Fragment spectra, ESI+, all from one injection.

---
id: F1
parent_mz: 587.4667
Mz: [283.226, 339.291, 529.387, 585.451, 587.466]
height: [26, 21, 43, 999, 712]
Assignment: Tentative formulas, best first: C37H63O5+, score 0.56. If right, neutral C37H62O5, [M+H]+. Elutes at 686 s.

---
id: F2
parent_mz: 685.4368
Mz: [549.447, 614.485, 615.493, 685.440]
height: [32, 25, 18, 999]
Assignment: The ion is C42H63NaO4P+. Another ion of the same compound would help confirm this. Elutes at 698 s.

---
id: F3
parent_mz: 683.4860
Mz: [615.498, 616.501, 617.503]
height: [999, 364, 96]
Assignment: Tentative formulas, best first: C46H67O2S+, score 0.13. Elutes at 712 s.

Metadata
Source given for the study: food metagenome
Mass spectrometer: maXis
Extract: ethanol
Material: food and beverage
Method: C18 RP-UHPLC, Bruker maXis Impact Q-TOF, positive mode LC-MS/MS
Title: Global Foodomics dataset 3500
Accession: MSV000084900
